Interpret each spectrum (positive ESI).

{"Title": "S1", "PrecursorMz": 227.1757, "Charge": "1+", "Mz": [60.0441,61.8911,61.9545,71.0582,75.0357,100.1116,129.9864,185.0284,209.1644,227.1751], "relInt": [26,26,28,28,25,583,29,26,393,999], "ann": ["C2H6NO+","","","","","C6H14N+","","","C12H21N2O+","C12H23N2O2+ precursor"]}
Call: The ion is C12H23N2O2+. A better scan would help confirm this. Observed at 3 s.
Possible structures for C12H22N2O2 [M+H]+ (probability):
- 1,8-diazacyclotetradecane-2,7-dione, O=C1CCCCC(=O)NCCCCCCN1 (0.16)
- other (0.84)

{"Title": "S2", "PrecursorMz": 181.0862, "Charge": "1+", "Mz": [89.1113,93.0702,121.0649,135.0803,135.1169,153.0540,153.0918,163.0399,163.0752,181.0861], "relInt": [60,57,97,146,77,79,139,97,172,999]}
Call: The ion is C10H13O3+. A better scan would help confirm this. Observed at 23 s.

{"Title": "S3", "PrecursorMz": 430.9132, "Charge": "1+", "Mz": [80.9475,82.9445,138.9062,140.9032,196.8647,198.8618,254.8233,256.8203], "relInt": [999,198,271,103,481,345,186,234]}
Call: Reads as inorganic or metal-containing ion. Observed at 35 s.

{"Title": "S4", "PrecursorMz": 241.1542, "Charge": "1+", "Mz": [80.9473,85.0644,96.0804,113.1066,114.0910,127.1217,145.8644,223.1443,224.1272,241.1545], "relInt": [18,31,162,29,90,33,17,191,99,999], "ann": ["","C5H9O+","C6H10N+","C6H13N2+","C6H12NO+","C7H15N2+","","C12H19N2O2+","C12H18NO3+","C12H21N2O3+ precursor"]}
Call: Ion C12H21N2O3+, likely [M+H]+ of C12H20N2O3; structure open. Observed at 41 s.

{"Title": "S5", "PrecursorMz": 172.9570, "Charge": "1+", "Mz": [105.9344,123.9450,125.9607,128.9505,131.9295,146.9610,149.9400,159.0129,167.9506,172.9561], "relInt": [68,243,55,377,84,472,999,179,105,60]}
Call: Reads as inorganic or metal-containing ion. Observed at 45 s.

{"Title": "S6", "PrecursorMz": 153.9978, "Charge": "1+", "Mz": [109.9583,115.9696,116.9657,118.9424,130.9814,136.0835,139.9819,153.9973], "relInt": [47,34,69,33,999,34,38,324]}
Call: Reads as inorganic or metal-containing ion. Observed at 46 s.

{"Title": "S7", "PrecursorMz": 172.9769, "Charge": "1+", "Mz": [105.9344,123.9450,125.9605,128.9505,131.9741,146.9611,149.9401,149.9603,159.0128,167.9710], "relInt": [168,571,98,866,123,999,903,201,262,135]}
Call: Reads as inorganic or metal-containing ion. Observed at 48 s.

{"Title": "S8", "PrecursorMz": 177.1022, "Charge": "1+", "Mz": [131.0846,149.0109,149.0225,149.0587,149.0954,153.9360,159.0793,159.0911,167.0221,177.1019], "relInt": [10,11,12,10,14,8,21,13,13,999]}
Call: Ion formula probably C10H13N2O+. Observed at 50 s.

{"Title": "S9", "PrecursorMz": 336.1647, "Charge": "1+", "Mz": [79.9195,79.9231,104.1066,120.1006,132.1016,336.1641], "relInt": [26,27,185,28,101,999], "ann": ["","","C5H14NO+","C5H14NO2+","C6H14NO2+","C14H26NO8+ precursor"]}
Call: Ion formula probably C14H26NO8+. Observed at 52 s.

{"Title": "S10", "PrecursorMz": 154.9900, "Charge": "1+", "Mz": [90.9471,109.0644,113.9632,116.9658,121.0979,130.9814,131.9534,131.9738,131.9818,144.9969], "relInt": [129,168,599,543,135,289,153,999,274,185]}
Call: Reads as inorganic or metal-containing ion. Observed at 54 s.

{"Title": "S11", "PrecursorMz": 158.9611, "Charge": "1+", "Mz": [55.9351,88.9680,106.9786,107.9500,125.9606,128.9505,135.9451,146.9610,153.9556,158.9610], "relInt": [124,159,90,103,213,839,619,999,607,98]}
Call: Reads as inorganic or metal-containing ion. Observed at 78 s.

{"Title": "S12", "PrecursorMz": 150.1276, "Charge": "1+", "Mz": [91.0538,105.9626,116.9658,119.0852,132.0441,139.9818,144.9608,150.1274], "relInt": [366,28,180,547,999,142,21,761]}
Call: The ion is C10H16N+. Observed at 91 s.

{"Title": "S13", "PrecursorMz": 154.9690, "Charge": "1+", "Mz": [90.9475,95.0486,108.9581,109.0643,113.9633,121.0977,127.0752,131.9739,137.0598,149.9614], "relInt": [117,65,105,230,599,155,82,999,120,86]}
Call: Reads as inorganic or metal-containing ion. Observed at 93 s.

{"Title": "S14", "PrecursorMz": 240.1801, "Charge": "1+", "Mz": [89.0593,107.0701,133.0855,136.9041,149.9927,151.0957,177.1122,195.1223,216.9157,222.1129], "relInt": [204,43,252,42,29,77,68,999,41,65], "ann": ["C4H9O2+","C4H11O3+ (piece *OCCOCCO)","","","","C6H15O4+ (piece *OCCOCCOCCO)","C8H17O4+","C8H19O5+","",""]}
Call: Likely 3,6,9,12-Tetraoxatetradecan-1-ol, CCOCCOCCOCCOCCO (C10H22O5, [M+NH4]+). Likely class: Organooxygen compounds. Observed at 98 s.
Possible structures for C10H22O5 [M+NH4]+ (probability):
- 3,6,9,12-Tetraoxatetradecan-1-ol, CCOCCOCCOCCOCCO (0.72)
- other (0.28)

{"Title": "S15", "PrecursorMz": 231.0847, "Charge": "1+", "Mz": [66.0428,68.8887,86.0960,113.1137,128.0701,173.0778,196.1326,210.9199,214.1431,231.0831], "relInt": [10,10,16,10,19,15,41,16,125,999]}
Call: Reads as inorganic or metal-containing ion. A better scan would help confirm this. Observed at 102 s.

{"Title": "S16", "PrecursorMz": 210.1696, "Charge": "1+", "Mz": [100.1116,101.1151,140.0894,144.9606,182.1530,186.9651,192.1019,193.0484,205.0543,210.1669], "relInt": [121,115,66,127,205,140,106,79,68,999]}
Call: No formula scored well. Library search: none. Observed at 105 s.

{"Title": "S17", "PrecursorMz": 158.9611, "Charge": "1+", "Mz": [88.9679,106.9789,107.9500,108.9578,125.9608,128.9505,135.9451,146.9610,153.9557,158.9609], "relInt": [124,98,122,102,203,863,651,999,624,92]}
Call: Reads as inorganic or metal-containing ion. Observed at 106 s.

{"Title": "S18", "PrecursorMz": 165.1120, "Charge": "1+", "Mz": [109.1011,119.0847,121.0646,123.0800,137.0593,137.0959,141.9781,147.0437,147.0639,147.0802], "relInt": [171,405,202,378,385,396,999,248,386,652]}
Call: The ion is C7H17O4+. A better scan would help confirm this. Observed at 107 s.

{"Title": "S19", "PrecursorMz": 227.1750, "Charge": "1+", "Mz": [83.0857,100.1116,114.0914,167.0705,181.0857,201.0238,209.0791,209.1644,216.8913,227.1752], "relInt": [19,662,16,16,19,33,25,423,15,999], "ann": ["","C6H14N+","","","","","","C12H21N2O+","","C12H23N2O2+ precursor"]}
Call: Tentatively 1,8-diazacyclotetradecane-2,7-dione, O=C1CCCCC(=O)NCCCCCCN1 (C12H22N2O2, [M+H]+). Observed at 107 s.
Possible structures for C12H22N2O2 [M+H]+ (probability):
- 1,8-diazacyclotetradecane-2,7-dione, O=C1CCCCC(=O)NCCCCCCN1 (0.62)
- other (0.38)

{"Title": "S20", "PrecursorMz": 195.1125, "Charge": "1+", "Mz": [70.0648,89.0594,98.0597,133.0853,135.0066,135.0800,149.0596,167.0698,177.0902,195.1125], "relInt": [46,22,12,11,9,10,11,21,12,999], "ann": ["C4H8N+","","C5H8NO+","","","C9H11O+","C9H9O2+","","","C10H15N2O2+ precursor"]}
Call: Ion formula probably C10H15N2O2+. Observed at 124 s.
Possible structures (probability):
- O=C1C2CCCN2C(=O)C2CCCN12 as [M+H]+ (0.41)
- C=CCC1NC(=O)C2CCCN2C1=O as [M+H]+ (0.04)
- Pro-Pro, O=C(O)C1CCCN1C(=O)C1CCCN1 as [M+H-H2O]+ (0.03)
- other (0.52)

{"Title": "S21", "PrecursorMz": 344.2272, "Charge": "1+", "Mz": [87.0437,131.0704,157.0856,163.0292,168.0093,171.1129,175.0960,180.1591,228.1783,263.1481], "relInt": [999,161,67,33,34,86,613,35,36,59], "ann": ["C4H7O2+","C6H11O3+","C8H13O3+","","","","C8H15O4+","","","C12H23O6+"]}
Call: Tentatively heptaethylene glycol, OCCOCCOCCOCCOCCOCCOCCO (C14H30O8, [M+NH4]+). Observed at 137 s.
Possible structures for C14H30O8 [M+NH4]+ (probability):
- heptaethylene glycol, OCCOCCOCCOCCOCCOCCOCCO (0.65)
- other (0.35)

{"Title": "S22", "PrecursorMz": 187.1439, "Charge": "1+", "Mz": [100.1116,128.1065,142.1221,145.1331,159.1487,169.1331,170.1166,170.1533,181.9502,187.1435], "relInt": [117,106,165,551,999,30,28,26,22,418], "ann": ["C6H14N+","C7H14NO+","C8H16NO+","C7H17N2O+","C8H19N2O+","","","","","C9H19N2O2+ precursor"]}
Call: Tentatively N-(6-formamidohexyl)acetamide, CC(=O)NCCCCCCNC=O (C9H18N2O2, [M+H]+). Likely class: Carboxylic acids and derivatives. Observed at 140 s.
Possible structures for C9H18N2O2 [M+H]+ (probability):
- N-(6-formamidohexyl)acetamide, CC(=O)NCCCCCCNC=O (0.65)
- other (0.35)

{"Title": "S23", "PrecursorMz": 328.2325, "Charge": "1+", "Mz": [89.0593,107.0695,133.0855,151.0959,177.1117,190.1520,195.1217,239.1498,283.1743,300.1298], "relInt": [776,64,999,53,379,32,99,99,953,71], "ann": ["C4H9O2+","C4H11O3+","C6H13O3+","C6H15O4+","C8H17O4+","","C8H19O5+","","C12H27O7+",""]}
Call: Tentatively CCOCCOCCOCCOCCOCCOCCO (C14H30O7, [M+NH4]+). Likely class: Organooxygen compounds. Observed at 142 s.
Possible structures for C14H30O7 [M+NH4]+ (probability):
- CCOCCOCCOCCOCCOCCOCCO (0.62)
- other (0.38)

{"Title": "S24", "PrecursorMz": 254.1958, "Charge": "1+", "Mz": [78.8940,86.9401,88.9804,89.0594,103.0750,133.0858,147.1013,209.1377,225.8595,236.1646], "relInt": [35,35,38,172,509,227,164,999,40,55], "ann": ["","","","C4H9O2+","C5H11O2+","C6H13O3+","","C9H21O5+","",""]}
Call: Ion C11H28NO5+, likely [M+NH4]+ of C11H24O5; structure open. Likely class: Organooxygen compounds. Observed at 147 s.
Possible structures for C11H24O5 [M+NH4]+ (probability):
- 1-[2-[2-(2-ethoxyethoxy)ethoxy]ethoxy]-2-methoxyethane, CCOCCOCCOCCOCCOC (0.21)
- other (0.79)

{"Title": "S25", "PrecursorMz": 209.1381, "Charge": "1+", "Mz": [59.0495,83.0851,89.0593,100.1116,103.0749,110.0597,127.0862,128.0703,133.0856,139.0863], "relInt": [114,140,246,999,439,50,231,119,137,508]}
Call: The ion is C9H21O5+. Observed at 148 s.

{"Title": "S26", "PrecursorMz": 376.2951, "Charge": "1+", "Mz": [91.0544,119.0853,150.1274,227.1751,246.1489,254.1459,358.2107], "relInt": [37,80,999,30,30,122,24], "ann": ["","C9H11+","C10H16N+","","","",""]}
Call: Ion C22H38N3O2+, likely [M+H]+ of C22H37N3O2; structure open. Observed at 156 s.

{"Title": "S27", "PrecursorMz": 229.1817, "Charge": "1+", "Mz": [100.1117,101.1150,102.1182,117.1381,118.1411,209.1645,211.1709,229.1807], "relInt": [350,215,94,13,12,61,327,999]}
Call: Ion formula probably C12H23N2O2+. What was isolated is the M+2 isotope of that ion. Observed at 157 s.

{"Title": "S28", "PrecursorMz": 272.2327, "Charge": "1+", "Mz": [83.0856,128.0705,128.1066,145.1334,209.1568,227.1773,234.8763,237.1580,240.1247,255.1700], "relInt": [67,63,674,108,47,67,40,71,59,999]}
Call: Low-mass fragments fit 145.1334 C7H17N2O+, 128.1066 C7H14NO+, 128.0705 C6H10NO2+, 83.0856 C6H11+. No formula scored well. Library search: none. Observed at 158 s.

{"Title": "S29", "PrecursorMz": 342.2116, "Charge": "1+", "Mz": [87.0437,89.0593,103.0386,131.0701,133.0856,175.0964,177.1120,251.1484,269.1590,297.1540], "relInt": [433,496,999,433,620,325,335,210,293,610], "ann": ["C4H7O2+","C4H9O2+","C4H7O3+","C6H11O3+","C6H13O3+","C8H15O4+","C8H17O4+","C11H23O6+","C11H25O7+","C12H25O8+"]}
Call: [M+NH4]+ of C14H28O8; a weak lead is CCOC(=O)COCCOCCOCCOCCOCCO or something close to it. Observed at 161 s.
Possible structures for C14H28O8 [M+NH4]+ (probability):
- CCOC(=O)COCCOCCOCCOCCOCCO (0.42)
- other (0.58)

{"Title": "S30", "PrecursorMz": 298.2221, "Charge": "1+", "Mz": [59.0495,89.0594,103.0750,133.0857,147.1013,165.1106,177.1118,195.1218,253.1643,298.2192], "relInt": [105,374,760,702,417,73,140,105,999,69], "ann": ["C3H7O+","C4H9O2+","C5H11O2+","C6H13O3+","C7H15O3+","","","C8H19O5+","C11H25O6+","C13H32NO6+ precursor"]}
Call: Ion formula probably C13H32NO6+. Observed at 179 s.

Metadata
Source given for the study: environmental samples
Mass spectrometer: LTQ Orbitrap Elite
Sample metadata: material: sea spray aerosol on filter
Study: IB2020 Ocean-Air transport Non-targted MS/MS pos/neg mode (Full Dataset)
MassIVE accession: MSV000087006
